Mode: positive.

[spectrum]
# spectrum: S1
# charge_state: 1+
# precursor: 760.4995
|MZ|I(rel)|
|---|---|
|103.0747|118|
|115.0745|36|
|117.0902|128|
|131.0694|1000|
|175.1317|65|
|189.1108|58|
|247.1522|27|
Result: Ion C36H74NO15+, likely [M+NH4]+ of C36H70O15; structure open. Eluted at 9.6 min.
Fragment ions: 103.0747 C5H11O2+ | 117.0902 C6H13O2+ | 131.0694 C6H11O3+ | 175.1317 C9H19O3+ | 189.1108 C9H17O4+

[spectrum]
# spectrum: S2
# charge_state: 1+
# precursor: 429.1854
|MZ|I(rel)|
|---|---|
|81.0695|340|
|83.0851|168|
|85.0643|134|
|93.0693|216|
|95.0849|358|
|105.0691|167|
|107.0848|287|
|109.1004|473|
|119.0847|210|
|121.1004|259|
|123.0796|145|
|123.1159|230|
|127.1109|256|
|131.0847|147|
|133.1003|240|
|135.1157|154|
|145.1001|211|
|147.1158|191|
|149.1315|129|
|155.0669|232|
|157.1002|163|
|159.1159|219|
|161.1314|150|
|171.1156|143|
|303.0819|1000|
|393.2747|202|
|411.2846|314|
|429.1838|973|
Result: Ion C22H30NaO7+, likely [M+Na]+ of C22H30O7; structure open. Eluted at 9.6 min.
Fragment ions: 81.0695 C6H9+ | 83.0851 C6H11+ | 85.0643 C5H9O+ | 93.0693 C7H9+ | 95.0849 C7H11+ | 105.0691 C8H9+ | 107.0848 C8H11+ | 109.1004 C8H13+ | 119.0847 C9H11+ | 121.1004 C9H13+ | 123.0796 C8H11O+ | 123.1159 C9H15+ | 127.1109 C8H15O+ | 131.0847 C10H11+ | 133.1003 C10H13+ | 135.1157 C10H15+ | 145.1001 C11H13+ | 147.1158 C11H15+ | 149.1315 C11H17+ | 155.0669 C6H12NaO3+ | 157.1002 C12H13+ | 159.1159 C12H15+ | 161.1314 C12H17+ | 171.1156 C13H15+ | 303.0819 C14H16NaO6+ | 429.1838 precursor

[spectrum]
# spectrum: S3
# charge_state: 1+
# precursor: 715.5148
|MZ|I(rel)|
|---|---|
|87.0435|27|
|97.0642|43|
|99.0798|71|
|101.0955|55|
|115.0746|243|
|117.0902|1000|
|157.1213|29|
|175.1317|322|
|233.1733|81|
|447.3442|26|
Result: Tentatively PPG (12), CC(O)COC(C)COC(C)COC(C)COC(C)COC(C)COC(C)COC(C)COC(C)COC(C)COC(C)COC(C)CO (C36H74O13, [M+H]+). Class: Organooxygen compounds. Eluted at 9.6 min.
Fragment ions: 97.0642 C6H9O+ | 99.0798 C6H11O+ | 101.0955 C6H13O+ | 115.0746 C6H11O2+ | 117.0902 C6H13O2+ | 175.1317 C9H19O3+ | 233.1733 C12H25O4+
Possible structures for C36H74O13 [M+H]+ (probability): PPG (12), CC(O)COC(C)COC(C)COC(C)COC(C)COC(C)COC(C)COC(C)COC(C)COC(C)COC(C)COC(C)CO (0.69) | not listed (0.31)

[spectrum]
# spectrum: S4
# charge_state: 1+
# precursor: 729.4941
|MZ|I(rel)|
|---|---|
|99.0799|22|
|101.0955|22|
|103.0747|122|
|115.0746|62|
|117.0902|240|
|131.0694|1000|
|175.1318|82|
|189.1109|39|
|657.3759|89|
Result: Ion C36H73O14+, likely [M+H]+ of C36H72O14; structure open. Eluted at 9.7 min.
Fragment ions: 103.0747 C5H11O2+ | 115.0746 C6H11O2+ | 117.0902 C6H13O2+ | 131.0694 C6H11O3+ | 175.1318 C9H19O3+
Possible structures for C36H72O14 [M+H]+ (probability): CC(O)COC(C)COC(C)COC(C)COC(C)COC(C)COC(C)COC(C)COC(C)COC(C)COC(C)COCCC(=O)O (0.08) | CC(O)COC(C)COC(C)COC(C)COC(C)COC(C)COC(C)COC(C)COC(C)COC(C)COC(C)COC(C)C(=O)O (in silico) (0.06) | not listed (0.86)

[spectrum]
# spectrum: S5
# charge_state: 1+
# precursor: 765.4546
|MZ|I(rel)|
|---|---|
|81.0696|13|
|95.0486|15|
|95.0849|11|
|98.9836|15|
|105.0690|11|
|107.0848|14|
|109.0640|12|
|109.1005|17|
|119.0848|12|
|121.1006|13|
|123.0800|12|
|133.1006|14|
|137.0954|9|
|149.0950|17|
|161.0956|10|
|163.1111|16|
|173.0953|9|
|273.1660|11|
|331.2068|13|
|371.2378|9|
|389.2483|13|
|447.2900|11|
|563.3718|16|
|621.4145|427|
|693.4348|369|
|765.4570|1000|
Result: Ion C36H70NaO15+, likely [M+Na]+ of C36H70O15; structure open. Another ion of the same compound would help confirm this. Eluted at 9.7 min.
Fragment ions: 149.0950 C10H13O+ | 621.4145 C30H62NaO11+ | 693.4348 C33H66NaO13+ (loss of C3H4O2) | 765.4570 precursor

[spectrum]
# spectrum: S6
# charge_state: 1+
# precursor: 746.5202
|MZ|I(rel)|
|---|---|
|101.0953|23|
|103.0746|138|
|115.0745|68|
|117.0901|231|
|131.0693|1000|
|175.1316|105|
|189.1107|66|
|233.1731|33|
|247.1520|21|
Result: Ion C36H76NO14+, likely [M+NH4]+ of C36H72O14; structure open. Eluted at 9.7 min.
Fragment ions: 103.0746 C5H11O2+ | 115.0745 C6H11O2+ | 117.0901 C6H13O2+ | 131.0693 C6H11O3+ | 175.1316 C9H19O3+ | 189.1107 C9H17O4+
Possible structures for C36H72O14 [M+NH4]+ (probability): CC(O)COC(C)COC(C)COC(C)COC(C)COC(C)COC(C)COC(C)COC(C)COC(C)COC(C)COC(C)C(=O)O (in silico) (0.10) | CC(O)COC(C)COC(C)COC(C)COC(C)COC(C)COC(C)COC(C)COC(C)COC(C)COC(C)COCCC(=O)O (0.05) | not listed (0.85)

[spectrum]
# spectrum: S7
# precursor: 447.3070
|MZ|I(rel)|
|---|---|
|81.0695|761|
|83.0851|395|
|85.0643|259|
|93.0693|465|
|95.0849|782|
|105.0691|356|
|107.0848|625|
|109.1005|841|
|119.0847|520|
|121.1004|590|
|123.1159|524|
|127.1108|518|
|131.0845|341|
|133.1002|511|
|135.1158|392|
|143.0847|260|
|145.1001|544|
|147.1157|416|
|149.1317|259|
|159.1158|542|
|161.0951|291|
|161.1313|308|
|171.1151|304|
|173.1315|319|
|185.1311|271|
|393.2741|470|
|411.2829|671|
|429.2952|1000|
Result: The ion is C27H43O5+. Eluted at 9.7 min.
Fragment ions: 81.0695 C6H9+ | 83.0851 C6H11+ | 85.0643 C5H9O+ | 93.0693 C7H9+ | 95.0849 C7H11+ | 105.0691 C8H9+ | 107.0848 C8H11+ | 109.1005 C8H13+ | 119.0847 C9H11+ | 121.1004 C9H13+ | 123.1159 C9H15+ | 127.1108 C8H15O+ | 131.0845 C10H11+ | 133.1002 C10H13+ | 135.1158 C10H15+ | 143.0847 C11H11+ | 145.1001 C11H13+ | 147.1157 C11H15+ | 149.1317 C11H17+ | 159.1158 C12H15+ | 161.0951 C11H13O+ | 161.1313 C12H17+ | 171.1151 C13H15+ | 173.1315 C13H17+ | 185.1311 C14H17+

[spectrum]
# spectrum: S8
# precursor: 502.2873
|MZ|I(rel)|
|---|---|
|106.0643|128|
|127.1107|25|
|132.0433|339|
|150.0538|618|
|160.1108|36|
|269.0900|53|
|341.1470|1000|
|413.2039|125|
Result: Tentative composition C27H40N3O6+. Eluted at 9.7 min.
Fragment ions: 106.0643 C7H8N+ | 132.0433 C8H6NO+ | 150.0538 C8H8NO2+ | 269.0900 C15H13N2O3+ | 341.1470 C19H21N2O4+ | 413.2039 C23H29N2O5+ (loss of C4H11NO)

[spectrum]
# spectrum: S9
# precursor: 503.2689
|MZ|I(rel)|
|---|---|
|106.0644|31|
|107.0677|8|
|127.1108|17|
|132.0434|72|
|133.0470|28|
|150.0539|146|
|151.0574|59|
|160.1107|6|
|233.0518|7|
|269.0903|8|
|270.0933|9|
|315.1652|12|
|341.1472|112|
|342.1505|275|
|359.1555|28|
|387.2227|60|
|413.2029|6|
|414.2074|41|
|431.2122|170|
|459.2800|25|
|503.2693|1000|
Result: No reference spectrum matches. No confident formula. Small ions: 127.1108 C8H15O+, 106.0644 C7H8N+. Eluted at 9.7 min.

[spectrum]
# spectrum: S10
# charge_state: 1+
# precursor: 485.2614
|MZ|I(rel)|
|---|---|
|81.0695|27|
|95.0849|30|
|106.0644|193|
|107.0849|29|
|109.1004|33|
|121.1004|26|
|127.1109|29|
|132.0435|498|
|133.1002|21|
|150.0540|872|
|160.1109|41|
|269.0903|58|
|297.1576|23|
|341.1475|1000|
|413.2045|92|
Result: Tentative composition C27H37N2O6+. Eluted at 9.7 min.
Fragment ions: 106.0644 C7H8N+ | 132.0435 C8H6NO+ | 150.0540 C8H8NO2+ | 160.1109 C11H14N+ | 269.0903 C15H13N2O3+ | 341.1475 C19H21N2O4+ | 413.2045 C23H29N2O5+ (loss of C4H8O)

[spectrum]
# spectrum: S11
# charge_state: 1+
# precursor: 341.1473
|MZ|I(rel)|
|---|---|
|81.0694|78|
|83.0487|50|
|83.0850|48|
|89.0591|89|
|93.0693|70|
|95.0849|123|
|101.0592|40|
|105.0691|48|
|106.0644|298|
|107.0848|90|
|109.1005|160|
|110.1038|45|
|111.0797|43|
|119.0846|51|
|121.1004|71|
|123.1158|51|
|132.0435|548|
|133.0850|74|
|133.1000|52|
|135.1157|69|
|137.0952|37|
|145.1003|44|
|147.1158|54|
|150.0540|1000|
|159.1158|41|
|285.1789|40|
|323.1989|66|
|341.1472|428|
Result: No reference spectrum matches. Formula candidates: C19H21N2O4+ (96% of fragment height). If right, neutral C19H20N2O4, [M+H]+. Assuming C19H21N2O4+: main product ions: 159.1158 C12H15+, 150.0540 C8H8NO2+, 147.1158 C11H15+, 145.1003 C11H13+, 135.1157 C10H15+, 133.1000 C10H13+, 132.0435 C8H6NO+, 123.1158 C9H15+, 121.1004 C9H13+, 119.0846 C9H11+, 111.0797 C7H11O+, 109.1005 C8H13+, 107.0848 C8H11+, 106.0644 C7H8N+, 105.0691 C8H9+, 101.0592 C5H9O2+, 95.0849 C7H11+, 93.0693 C7H9+, 83.0850 C6H11+, 83.0487 C5H7O+, 81.0694 C6H9+. Eluted at 9.7 min.

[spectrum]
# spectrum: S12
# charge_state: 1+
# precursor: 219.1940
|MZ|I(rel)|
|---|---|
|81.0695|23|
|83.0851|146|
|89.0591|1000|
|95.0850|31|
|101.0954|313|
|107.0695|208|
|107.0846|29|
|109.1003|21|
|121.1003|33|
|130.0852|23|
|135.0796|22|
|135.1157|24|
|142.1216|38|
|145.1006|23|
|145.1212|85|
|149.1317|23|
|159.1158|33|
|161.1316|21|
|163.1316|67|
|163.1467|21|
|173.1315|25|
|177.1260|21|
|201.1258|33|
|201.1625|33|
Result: [M+H]+ of C12H26O3; a weak lead is 1-[2-(2-butoxyethoxy)ethoxy]butane, CCCCOCCOCCOCCCC or something close to it. Class: Organooxygen compounds. Eluted at 9.8 min.
Fragment ions: 83.0851 C6H11+ | 101.0954 C6H13O+ | 107.0695 C4H11O3+ | 145.1212 C8H17O2+ (loss of C4H10O) | 163.1316 C8H19O3+ (loss of C4H8)

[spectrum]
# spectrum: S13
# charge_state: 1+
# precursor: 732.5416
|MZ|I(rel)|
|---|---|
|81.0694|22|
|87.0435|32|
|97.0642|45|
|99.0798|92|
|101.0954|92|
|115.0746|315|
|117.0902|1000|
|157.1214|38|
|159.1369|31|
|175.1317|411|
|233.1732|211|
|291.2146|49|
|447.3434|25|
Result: Likely PPG (12), CC(O)COC(C)COC(C)COC(C)COC(C)COC(C)COC(C)COC(C)COC(C)COC(C)COC(C)COC(C)CO (C36H74O13, [M+NH4]+). Eluted at 9.8 min.
Fragment ions: 97.0642 C6H9O+ | 99.0798 C6H11O+ | 101.0954 C6H13O+ | 115.0746 C6H11O2+ | 117.0902 C6H13O2+ | 175.1317 C9H19O3+ | 233.1732 C12H25O4+ | 291.2146 C15H31O5+
Possible structures for C36H74O13 [M+NH4]+ (probability): PPG (12), CC(O)COC(C)COC(C)COC(C)COC(C)COC(C)COC(C)COC(C)COC(C)COC(C)COC(C)COC(C)CO (0.89) | not listed (0.11)

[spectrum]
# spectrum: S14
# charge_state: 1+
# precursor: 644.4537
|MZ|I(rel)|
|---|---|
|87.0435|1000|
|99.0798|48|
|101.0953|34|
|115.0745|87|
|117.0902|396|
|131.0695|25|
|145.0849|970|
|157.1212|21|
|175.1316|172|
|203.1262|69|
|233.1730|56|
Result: Ion C31H66NO12+, likely [M+NH4]+ of C31H62O12; structure open. Eluted at 9.8 min.
Fragment ions: 87.0435 C4H7O2+ | 99.0798 C6H11O+ | 115.0745 C6H11O2+ | 117.0902 C6H13O2+ | 145.0849 C7H13O3+ | 175.1316 C9H19O3+ | 203.1262 C10H19O4+ | 233.1730 C12H25O4+

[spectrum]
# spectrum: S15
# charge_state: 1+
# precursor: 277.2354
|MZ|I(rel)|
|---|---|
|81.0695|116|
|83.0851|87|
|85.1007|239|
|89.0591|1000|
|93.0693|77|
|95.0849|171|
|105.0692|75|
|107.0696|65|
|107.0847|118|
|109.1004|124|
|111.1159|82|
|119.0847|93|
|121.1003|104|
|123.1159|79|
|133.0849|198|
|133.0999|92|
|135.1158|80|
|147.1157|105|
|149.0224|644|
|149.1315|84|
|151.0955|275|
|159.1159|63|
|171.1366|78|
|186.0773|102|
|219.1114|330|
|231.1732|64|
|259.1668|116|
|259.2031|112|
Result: Tentatively 2-[2-(2-nonoxyethoxy)ethoxy]ethanol, CCCCCCCCCOCCOCCOCCO (C15H32O4, [M+H]+). Eluted at 9.8 min.
Fragment ions: 81.0695 C6H9+ | 83.0851 C6H11+ | 85.1007 C6H13+ | 93.0693 C7H9+ | 95.0849 C7H11+ | 105.0692 C8H9+ | 107.0696 C4H11O3+ | 107.0847 C8H11+ | 109.1004 C8H13+ | 111.1159 C8H15+ | 119.0847 C9H11+ | 121.1003 C9H13+ | 123.1159 C9H15+ | 133.0999 C10H13+ | 135.1158 C10H15+ | 147.1157 C11H15+ | 149.1315 C11H17+ | 151.0955 C6H15O4+
Possible structures for C15H32O4 [M+H]+ (probability): 2-[2-(2-nonoxyethoxy)ethoxy]ethanol, CCCCCCCCCOCCOCCOCCO (0.62) | not listed (0.38)

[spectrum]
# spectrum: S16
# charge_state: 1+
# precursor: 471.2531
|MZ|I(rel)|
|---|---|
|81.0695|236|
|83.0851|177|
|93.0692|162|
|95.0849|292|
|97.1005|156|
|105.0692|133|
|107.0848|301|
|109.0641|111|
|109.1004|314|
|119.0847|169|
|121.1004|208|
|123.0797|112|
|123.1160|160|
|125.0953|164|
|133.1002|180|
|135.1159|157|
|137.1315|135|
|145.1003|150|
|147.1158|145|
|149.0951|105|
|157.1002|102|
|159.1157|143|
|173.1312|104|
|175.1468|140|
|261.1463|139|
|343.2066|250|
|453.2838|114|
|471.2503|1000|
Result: Tentative composition C20H35N6O7+. This spectrum alone may not be enough to confirm it. Eluted at 9.8 min.
Fragment ions: 81.0695 C6H9+ | 83.0851 C6H11+ | 93.0692 C7H9+ | 95.0849 C7H11+ | 97.1005 C7H13+ | 105.0692 C8H9+ | 107.0848 C8H11+ | 109.0641 C7H9O+ | 109.1004 C8H13+ | 119.0847 C9H11+ | 121.1004 C9H13+ | 123.0797 C8H11O+ | 123.1160 C9H15+ | 125.0953 C8H13O+ | 133.1002 C10H13+ | 135.1159 C10H15+ | 137.1315 C10H17+ | 145.1003 C11H13+ | 147.1158 C11H15+ | 149.0951 C10H13O+ | 157.1002 C12H13+ | 159.1157 C12H15+ | 173.1312 C13H17+ | 175.1468 C13H19+ | 261.1463 C16H21O3+ | 343.2066 C14H27N6O4+ | 471.2503 precursor

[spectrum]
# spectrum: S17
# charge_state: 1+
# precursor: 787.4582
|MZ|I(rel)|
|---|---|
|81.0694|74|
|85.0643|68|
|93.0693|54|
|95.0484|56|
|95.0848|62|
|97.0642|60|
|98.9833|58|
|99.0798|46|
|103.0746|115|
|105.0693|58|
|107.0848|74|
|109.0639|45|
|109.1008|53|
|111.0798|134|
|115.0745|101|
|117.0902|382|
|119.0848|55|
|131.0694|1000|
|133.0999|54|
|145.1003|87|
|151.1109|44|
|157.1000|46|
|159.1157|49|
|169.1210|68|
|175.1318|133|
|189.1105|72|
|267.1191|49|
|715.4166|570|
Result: [M+H-H2O]+ of C44H68O13; probably Okadaic acid, C=C1C(O)C2OC3(CCC(C=CC(C)C4CC(C)=CC5(OC(CC(C)(O)C(=O)O)CCC5O)O4)O3)CCC2OC1C(O)CC(C)C1OC2(CCCCO2)CCC1C or a near isomer. Eluted at 9.8 min.
Fragment ions: 81.0694 C6H9+ | 85.0643 C5H9O+ | 93.0693 C7H9+ | 95.0484 C6H7O+ | 95.0848 C7H11+ | 97.0642 C6H9O+ | 99.0798 C6H11O+ | 103.0746 C5H11O2+ | 105.0693 C8H9+ | 107.0848 C8H11+ | 109.0639 C7H9O+ | 109.1008 C8H13+ | 111.0798 C7H11O+ | 115.0745 C6H11O2+ | 117.0902 C6H13O2+ | 119.0848 C9H11+ | 131.0694 C6H11O3+ | 133.0999 C10H13+ | 145.1003 C11H13+ | 151.1109 C10H15O+ | 157.1000 C12H13+ | 159.1157 C12H15+ | 169.1210 C10H17O2+ | 175.1318 C9H19O3+ | 189.1105 C9H17O4+ | 715.4166 C44H59O8+ (loss of H8O4)
Possible structures for C44H68O13 [M+H-H2O]+ (probability): Okadaic acid, C=C1C(O)C2OC3(CCC(C=CC(C)C4CC(C)=CC5(OC(CC(C)(O)C(=O)O)CCC5O)O4)O3)CCC2OC1C(O)CC(C)C1OC2(CCCCO2)CCC1C (0.19) | not listed (0.81)

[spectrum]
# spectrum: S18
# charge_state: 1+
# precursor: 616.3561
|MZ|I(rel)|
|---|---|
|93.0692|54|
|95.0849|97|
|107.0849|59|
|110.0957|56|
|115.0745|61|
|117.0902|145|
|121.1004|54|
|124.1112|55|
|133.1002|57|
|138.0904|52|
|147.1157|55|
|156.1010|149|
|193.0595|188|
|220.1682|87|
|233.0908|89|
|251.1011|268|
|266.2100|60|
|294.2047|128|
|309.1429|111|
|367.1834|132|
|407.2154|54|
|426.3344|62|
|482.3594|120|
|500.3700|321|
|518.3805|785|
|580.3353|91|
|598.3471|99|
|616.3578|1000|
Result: Ion C31H55NO9P+, likely [M+H]+ of C31H54NO9P; structure open. Another ion of the same compound would help confirm this. Eluted at 9.9 min.
Fragment ions: 93.0692 C7H9+ | 95.0849 C7H11+ | 107.0849 C8H11+ | 110.0957 C7H12N+ | 115.0745 C6H11O2+ | 117.0902 C6H13O2+ | 121.1004 C9H13+ | 124.1112 C8H14N+ | 133.1002 C10H13+ | 138.0904 C8H12NO+ | 147.1157 C11H15+ | 156.1010 C8H14NO2+ | 220.1682 C14H22NO+ | 266.2100 C16H28NO2+ | 294.2047 C17H28NO3+ | 426.3344 C28H44NO2+ | 518.3805 C31H52NO5+ (loss of H3PO4) | 580.3353 C31H51NO7P+ (loss of 2 H2O) | 598.3471 C31H53NO8P+ (loss of H2O) | 616.3578 precursor

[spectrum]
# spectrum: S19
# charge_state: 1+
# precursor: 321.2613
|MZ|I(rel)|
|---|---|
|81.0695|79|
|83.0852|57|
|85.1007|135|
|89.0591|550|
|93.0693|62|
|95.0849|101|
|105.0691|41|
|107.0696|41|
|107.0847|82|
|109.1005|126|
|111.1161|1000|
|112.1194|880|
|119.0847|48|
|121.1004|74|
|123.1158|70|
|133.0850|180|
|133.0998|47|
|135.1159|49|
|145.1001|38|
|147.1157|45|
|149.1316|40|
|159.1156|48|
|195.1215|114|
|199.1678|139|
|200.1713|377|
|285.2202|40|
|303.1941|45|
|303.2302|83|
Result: Ion C17H37O5+, likely [M+H]+ of C17H36O5; structure open. A better scan would help confirm this. Eluted at 9.9 min.
Fragment ions: 81.0695 C6H9+ | 83.0852 C6H11+ | 85.1007 C6H13+ | 93.0693 C7H9+ | 95.0849 C7H11+ | 105.0691 C8H9+ | 107.0696 C4H11O3+ | 107.0847 C8H11+ | 109.1005 C8H13+ | 111.1161 C8H15+ | 119.0847 C9H11+ | 121.1004 C9H13+ | 123.1158 C9H15+ | 133.0998 C10H13+ | 135.1159 C10H15+ | 147.1157 C11H15+ | 159.1156 C12H15+ | 195.1215 C8H19O5+
Possible structures for C17H36O5 [M+H]+ (probability): 2-[2-[2-(2-nonoxyethoxy)ethoxy]ethoxy]ethanol, CCCCCCCCCOCCOCCOCCOCCO (0.40) | 2-[2-[2-[2-(7-methyloctoxy)ethoxy]ethoxy]ethoxy]ethanol, CC(C)CCCCCCOCCOCCOCCOCCO (0.03) | 2-[2-[2-[2-(2-methyloctoxy)ethoxy]ethoxy]ethoxy]ethanol, CCCCCCC(C)COCCOCCOCCOCCO (0.03) | 2-[2-[2-[2-(3-methyloctoxy)ethoxy]ethoxy]ethoxy]ethanol, CCCCCC(C)CCOCCOCCOCCOCCO (0.03) | 2-[2-[2-[2-(6-methyloctoxy)ethoxy]ethoxy]ethoxy]ethanol, CCC(C)CCCCCOCCOCCOCCOCCO (0.03) | not listed (0.48)

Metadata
Source given for the study: environmental samples
Acquired on: Q Exactive
Preparation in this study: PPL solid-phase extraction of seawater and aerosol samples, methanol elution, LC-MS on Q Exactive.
Time: bloom 2B
Extract: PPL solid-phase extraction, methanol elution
Project: IIN - MART2018 Sea Spray Aerosol
